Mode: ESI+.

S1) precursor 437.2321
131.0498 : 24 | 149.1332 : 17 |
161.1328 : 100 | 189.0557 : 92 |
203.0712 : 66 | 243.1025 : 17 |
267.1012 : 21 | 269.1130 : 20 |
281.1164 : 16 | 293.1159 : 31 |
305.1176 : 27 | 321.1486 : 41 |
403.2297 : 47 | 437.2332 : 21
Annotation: Tentative composition C27H33O5+. Retention 7.5 min.
Ranked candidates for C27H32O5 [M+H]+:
- CCOC(=O)CCc1c(C)c2ccc(OCc3c(C)c(C)c(C)c(C)c3C)cc2oc1=O: 14%
- something else: 86%
Peak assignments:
- 437.2332 C27H33O5+ precursor
- 321.1486 C21H21O3+
- 305.1176 C20H17O3+
- 281.1164 C18H17O3+
- 267.1012 C17H15O3+
- 243.1025 C15H15O3+
- 203.0712 C12H11O3+
- 161.1328 C12H17+
- 149.1332 C11H17+
- 131.0498 C9H7O+

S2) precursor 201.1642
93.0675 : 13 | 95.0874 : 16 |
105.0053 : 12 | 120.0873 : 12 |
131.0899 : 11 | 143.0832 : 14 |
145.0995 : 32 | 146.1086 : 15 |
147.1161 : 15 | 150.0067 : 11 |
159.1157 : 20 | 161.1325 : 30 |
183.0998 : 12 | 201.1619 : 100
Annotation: Small ions: 161.1325 C12H17+. Retention 7.6 min.

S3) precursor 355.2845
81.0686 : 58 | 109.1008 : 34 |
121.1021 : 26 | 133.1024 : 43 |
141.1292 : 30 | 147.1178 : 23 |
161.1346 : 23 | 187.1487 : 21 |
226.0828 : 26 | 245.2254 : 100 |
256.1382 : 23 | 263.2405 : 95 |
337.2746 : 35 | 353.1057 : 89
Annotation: C21H39O4+; most likely C21H38O4 as [M+H]+. No structure assigned. Retention 7.4 min.

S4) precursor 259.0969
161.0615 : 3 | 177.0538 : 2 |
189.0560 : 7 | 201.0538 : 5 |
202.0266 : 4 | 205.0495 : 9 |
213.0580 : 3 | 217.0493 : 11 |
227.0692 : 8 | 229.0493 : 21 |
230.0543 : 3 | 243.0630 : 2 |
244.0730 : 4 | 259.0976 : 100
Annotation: C15H15O4+; most likely C15H14O4 as [M+H]+. No structure assigned. Retention 8.0 min.
Ranked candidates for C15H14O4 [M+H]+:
- Xanthoxyletin, COc1c2c(cc3oc(=O)ccc13)OC(C)(C)C=C2: 24%
- 5-Methoxyseselin, COc1cc2c(c3oc(=O)ccc13)C=CC(C)(C)O2: 7%
- something else: 69%
Peak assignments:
- 259.0976 C15H15O4+ precursor
- 244.0730 C14H12O4+•
- 229.0493 C13H9O4+ loss of C2H6
- 227.0692 C14H11O3+ loss of CH4O
- 217.0493 C12H9O4+ loss of C3H6
- 205.0495 C11H9O4+ loss of C4H6
- 202.0266 C11H6O4+•
- 201.0538 C12H9O3+ loss of C3H6O
- 177.0538 C10H9O3+ loss of C5H6O

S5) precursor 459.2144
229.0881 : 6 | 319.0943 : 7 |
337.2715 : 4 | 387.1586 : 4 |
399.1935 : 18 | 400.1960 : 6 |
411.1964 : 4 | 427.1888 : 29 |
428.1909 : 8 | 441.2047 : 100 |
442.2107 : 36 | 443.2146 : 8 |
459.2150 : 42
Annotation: Precursor loses H2O to 441.2047, CH4O to 427.1888, C2H4O2 to 399.1935. Retention 8.0 min.

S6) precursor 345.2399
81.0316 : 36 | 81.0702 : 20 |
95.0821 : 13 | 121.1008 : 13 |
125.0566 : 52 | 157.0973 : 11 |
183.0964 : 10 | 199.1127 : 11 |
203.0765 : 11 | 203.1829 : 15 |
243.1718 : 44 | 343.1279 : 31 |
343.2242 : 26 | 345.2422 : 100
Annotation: Small ions: 157.0973 C7H13N2O2+, 121.1008 C9H13+, 81.0702 C6H9+. Retention 7.8 min.

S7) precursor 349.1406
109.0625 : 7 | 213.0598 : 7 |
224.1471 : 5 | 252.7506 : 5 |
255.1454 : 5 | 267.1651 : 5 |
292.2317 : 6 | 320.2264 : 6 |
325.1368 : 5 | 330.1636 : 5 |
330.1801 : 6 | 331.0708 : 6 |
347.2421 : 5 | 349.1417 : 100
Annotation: Tentative composition C20H22NaO4+. A better scan would help confirm this. Retention 7.5 min.

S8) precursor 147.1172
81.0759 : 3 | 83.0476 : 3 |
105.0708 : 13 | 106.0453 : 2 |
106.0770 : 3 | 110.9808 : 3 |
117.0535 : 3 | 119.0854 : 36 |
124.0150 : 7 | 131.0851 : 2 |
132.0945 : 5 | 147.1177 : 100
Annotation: Tentative composition C11H15+. Retention 7.9 min.
Peak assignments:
- 147.1177 C11H15+ precursor
- 131.0851 C10H11+ loss of CH4
- 119.0854 C9H11+ loss of C2H4
- 105.0708 C8H9+ loss of C3H6

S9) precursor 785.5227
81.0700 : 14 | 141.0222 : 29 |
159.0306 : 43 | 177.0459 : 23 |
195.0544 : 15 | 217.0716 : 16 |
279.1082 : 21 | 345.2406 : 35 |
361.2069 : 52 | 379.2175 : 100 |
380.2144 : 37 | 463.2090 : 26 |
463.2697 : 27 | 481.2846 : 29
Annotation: Small ions: 81.0700 C6H9+. Retention 7.9 min.

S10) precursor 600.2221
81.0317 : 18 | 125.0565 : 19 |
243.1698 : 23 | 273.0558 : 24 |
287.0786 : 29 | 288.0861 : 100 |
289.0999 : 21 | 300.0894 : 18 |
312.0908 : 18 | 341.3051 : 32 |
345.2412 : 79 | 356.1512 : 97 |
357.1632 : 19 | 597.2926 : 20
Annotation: Ion formula C34H34NO9+; adduct and structure open. A better scan would help confirm this. Retention 8.0 min.

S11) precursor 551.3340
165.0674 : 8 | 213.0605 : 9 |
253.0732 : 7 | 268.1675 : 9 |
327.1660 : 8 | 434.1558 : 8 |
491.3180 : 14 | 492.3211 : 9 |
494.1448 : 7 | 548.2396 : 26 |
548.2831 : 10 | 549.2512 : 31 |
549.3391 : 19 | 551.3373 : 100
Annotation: Tentative composition C32H48NaO6+. Retention 7.5 min.

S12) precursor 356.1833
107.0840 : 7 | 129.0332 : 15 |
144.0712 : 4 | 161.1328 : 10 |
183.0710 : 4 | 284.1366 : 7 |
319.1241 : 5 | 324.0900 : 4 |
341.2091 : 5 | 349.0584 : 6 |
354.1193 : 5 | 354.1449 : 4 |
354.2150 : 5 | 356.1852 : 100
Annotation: Ion formula C19H27NNaO4+; adduct and structure open. This ion alone may not settle the call. Retention 7.8 min.

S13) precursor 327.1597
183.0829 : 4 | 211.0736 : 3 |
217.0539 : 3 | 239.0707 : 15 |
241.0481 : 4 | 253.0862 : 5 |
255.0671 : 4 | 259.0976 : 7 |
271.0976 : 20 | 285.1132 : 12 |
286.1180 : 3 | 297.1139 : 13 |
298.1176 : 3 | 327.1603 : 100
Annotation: Ion formula C20H23O4+; adduct and structure open. A better scan would help confirm this. Retention 7.9 min.

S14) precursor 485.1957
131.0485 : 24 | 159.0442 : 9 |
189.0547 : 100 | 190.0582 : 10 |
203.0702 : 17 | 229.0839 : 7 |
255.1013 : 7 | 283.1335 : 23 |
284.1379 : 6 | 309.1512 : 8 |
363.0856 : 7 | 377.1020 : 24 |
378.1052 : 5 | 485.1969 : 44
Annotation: C30H29O6+; most likely C30H28O6 as [M+H]+. No structure assigned. A better scan would help confirm this. Retention 7.7 min.
Ranked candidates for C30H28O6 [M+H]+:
- Thamnosin, COc1cc2oc(=O)ccc2cc1C=CC1(C)CCC(C)=CC1c1cc2ccc(=O)oc2cc1OC: 10%
- something else: 90%
Peak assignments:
- 485.1969 C30H29O6+ precursor
- 377.1020 C22H17O6+
- 363.0856 C21H15O6+
- 283.1335 C18H19O3+
- 255.1013 C16H15O3+
- 203.0702 C12H11O3+
- 189.0547 C11H9O3+
- 159.0442 C10H7O2+
- 131.0485 C9H7O+

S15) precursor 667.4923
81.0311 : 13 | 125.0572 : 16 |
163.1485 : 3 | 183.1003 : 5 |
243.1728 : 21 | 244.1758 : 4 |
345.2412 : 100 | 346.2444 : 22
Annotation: Tentative composition C40H68NaO6+. Retention 7.8 min.
Peak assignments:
- 243.1728 C15H24NaO+
- 125.0572 C5H10NaO2+
- 81.0311 C3H6NaO+

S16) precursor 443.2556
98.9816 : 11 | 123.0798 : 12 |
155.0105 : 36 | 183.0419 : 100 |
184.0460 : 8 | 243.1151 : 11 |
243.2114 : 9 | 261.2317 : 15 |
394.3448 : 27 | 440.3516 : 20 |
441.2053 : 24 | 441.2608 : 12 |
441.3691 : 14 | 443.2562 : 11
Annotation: Tentative composition C23H40O6P+. This ion alone may not settle the call. Retention 7.6 min.
Peak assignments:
- 443.2562 C23H40O6P+ precursor
- 243.2114 C18H27+
- 243.1151 C12H20O3P+
- 183.0419 C5H12O5P+
- 155.0105 C3H8O5P+
- 123.0798 C8H11O+

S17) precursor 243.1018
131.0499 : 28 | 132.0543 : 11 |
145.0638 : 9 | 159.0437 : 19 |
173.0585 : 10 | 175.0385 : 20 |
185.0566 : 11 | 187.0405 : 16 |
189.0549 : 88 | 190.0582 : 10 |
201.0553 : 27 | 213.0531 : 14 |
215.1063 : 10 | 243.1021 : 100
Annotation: Ion formula C15H15O3+; adduct and structure open. A better scan would help confirm this. Retention 8.0 min.
Ranked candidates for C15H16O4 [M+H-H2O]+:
- Auraptenol, C=C(C)C(O)Cc1c(OC)ccc2ccc(=O)oc12: 19%
- something else: 81%
Peak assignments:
- 243.1021 C15H15O3+ precursor
- 215.1063 C14H15O2+ loss of CO
- 201.0553 C12H9O3+ loss of C3H6
- 189.0549 C11H9O3+ loss of C4H6
- 175.0385 C10H7O3+ loss of C5H8
- 159.0437 C10H7O2+ loss of C5H8O
- 145.0638 C10H9O+ loss of C5H6O2
- 131.0499 C9H7O+

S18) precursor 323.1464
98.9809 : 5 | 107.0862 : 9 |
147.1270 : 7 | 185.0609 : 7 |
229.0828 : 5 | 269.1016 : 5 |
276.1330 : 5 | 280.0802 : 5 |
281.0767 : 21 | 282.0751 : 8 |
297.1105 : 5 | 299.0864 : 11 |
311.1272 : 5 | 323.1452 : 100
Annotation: Unassigned. Retention 7.5 min.

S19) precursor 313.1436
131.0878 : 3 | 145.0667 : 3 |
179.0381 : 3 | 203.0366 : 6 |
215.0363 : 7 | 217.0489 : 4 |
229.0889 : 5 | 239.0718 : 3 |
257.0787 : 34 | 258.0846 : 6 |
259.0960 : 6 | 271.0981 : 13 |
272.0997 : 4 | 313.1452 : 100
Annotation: C19H21O4+; most likely C19H20O4 as [M+H]+. No structure assigned. Retention 7.7 min.

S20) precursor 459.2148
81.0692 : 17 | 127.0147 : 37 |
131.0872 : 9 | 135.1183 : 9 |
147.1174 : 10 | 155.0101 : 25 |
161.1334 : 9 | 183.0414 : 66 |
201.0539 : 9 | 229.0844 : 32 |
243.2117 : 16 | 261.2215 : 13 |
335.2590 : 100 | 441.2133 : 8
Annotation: Tentative composition C27H32NaO5+. This ion alone may not settle the call. Retention 7.6 min.
Peak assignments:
- 243.2117 C18H27+
- 229.0844 C12H14NaO3+
- 201.0539 C12H9O3+
- 183.0414 C10H8NaO2+
- 161.1334 C12H17+
- 147.1174 C11H15+
- 127.0147 C7H4NaO+
- 81.0692 C6H9+

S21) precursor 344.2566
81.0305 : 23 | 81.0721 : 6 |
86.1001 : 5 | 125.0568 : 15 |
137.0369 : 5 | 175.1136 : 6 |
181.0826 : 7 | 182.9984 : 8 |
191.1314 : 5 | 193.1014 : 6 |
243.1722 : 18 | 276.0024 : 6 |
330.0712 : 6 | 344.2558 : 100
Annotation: Ion formula C20H35NNaO2+; adduct and structure open. This ion alone may not settle the call. Retention 7.6 min.

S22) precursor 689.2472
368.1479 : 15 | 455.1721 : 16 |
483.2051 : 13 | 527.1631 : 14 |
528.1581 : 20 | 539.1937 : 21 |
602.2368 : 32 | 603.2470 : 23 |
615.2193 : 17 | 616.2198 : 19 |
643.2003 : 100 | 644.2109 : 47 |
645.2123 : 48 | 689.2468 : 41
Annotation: Precursor loses C3H2O3 to 603.2470. Retention 7.6 min.

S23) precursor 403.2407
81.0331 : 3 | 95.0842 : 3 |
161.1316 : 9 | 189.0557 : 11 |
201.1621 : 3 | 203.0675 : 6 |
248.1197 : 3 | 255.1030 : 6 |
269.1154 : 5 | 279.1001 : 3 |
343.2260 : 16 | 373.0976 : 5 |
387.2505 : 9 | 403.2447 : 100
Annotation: Small ions: 81.0331 C5H5O+. Retention 7.5 min.

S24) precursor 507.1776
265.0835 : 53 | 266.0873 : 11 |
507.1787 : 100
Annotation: Tentative composition C30H28NaO6+. Retention 7.7 min.
Peak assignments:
- 507.1787 C30H28NaO6+ precursor
- 265.0835 C15H14NaO3+

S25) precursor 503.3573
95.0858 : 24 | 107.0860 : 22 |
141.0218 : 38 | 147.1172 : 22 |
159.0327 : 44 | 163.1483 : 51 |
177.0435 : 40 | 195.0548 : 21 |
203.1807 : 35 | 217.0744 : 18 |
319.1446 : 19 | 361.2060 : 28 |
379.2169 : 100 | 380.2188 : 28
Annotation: Small ions: 163.1483 C12H19+, 147.1172 C11H15+, 107.0860 C8H11+, 95.0858 C7H11+. Retention 7.9 min.

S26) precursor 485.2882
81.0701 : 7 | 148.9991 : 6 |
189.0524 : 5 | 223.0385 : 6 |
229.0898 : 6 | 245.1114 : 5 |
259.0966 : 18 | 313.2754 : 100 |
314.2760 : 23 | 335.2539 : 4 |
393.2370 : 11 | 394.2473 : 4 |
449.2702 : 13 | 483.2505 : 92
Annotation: Ion formula C22H46O9P+; adduct and structure open. Retention 7.6 min.

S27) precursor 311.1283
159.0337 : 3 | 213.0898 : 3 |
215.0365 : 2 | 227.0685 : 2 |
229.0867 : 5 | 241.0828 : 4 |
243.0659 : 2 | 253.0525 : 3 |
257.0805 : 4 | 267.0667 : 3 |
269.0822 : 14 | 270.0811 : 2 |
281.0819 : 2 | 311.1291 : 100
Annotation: Ion formula C19H19O4+; adduct and structure open. A better scan would help confirm this. Retention 7.9 min.

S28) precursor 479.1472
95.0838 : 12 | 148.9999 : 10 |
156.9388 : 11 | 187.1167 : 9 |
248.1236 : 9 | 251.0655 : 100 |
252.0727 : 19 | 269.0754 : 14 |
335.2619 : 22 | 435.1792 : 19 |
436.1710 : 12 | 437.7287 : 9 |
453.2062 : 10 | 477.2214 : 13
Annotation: Ion formula C28H24NaO6+; adduct and structure open. A better scan would help confirm this. Retention 7.5 min.

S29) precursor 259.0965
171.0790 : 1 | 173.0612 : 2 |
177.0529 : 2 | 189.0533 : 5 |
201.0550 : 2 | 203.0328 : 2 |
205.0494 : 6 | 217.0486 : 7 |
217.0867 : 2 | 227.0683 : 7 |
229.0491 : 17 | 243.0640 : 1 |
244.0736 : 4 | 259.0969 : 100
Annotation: C15H15O4+; most likely C15H14O4 as [M+H]+. No structure assigned. Likely class: Coumarins and derivatives. Retention 7.5 min.
Ranked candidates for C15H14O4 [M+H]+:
- Xanthoxyletin, COc1c2c(cc3oc(=O)ccc13)OC(C)(C)C=C2: 24%
- 5-Methoxyseselin, COc1cc2c(c3oc(=O)ccc13)C=CC(C)(C)O2: 7%
- something else: 69%
Peak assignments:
- 259.0969 C15H15O4+ precursor
- 244.0736 C14H12O4+•
- 229.0491 C13H9O4+ loss of C2H6
- 217.0867 C13H13O3+ loss of C2H2O
- 217.0486 C12H9O4+ loss of C3H6
- 205.0494 C11H9O4+ loss of C4H6
- 201.0550 C12H9O3+ loss of C3H6O

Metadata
Species: Citrus sinensis
Acquired on: maXis 4G
Preparation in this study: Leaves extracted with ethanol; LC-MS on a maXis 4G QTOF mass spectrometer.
Extract: ethanol
Material: leaf
Method: maXis 4G LC-MS
Study: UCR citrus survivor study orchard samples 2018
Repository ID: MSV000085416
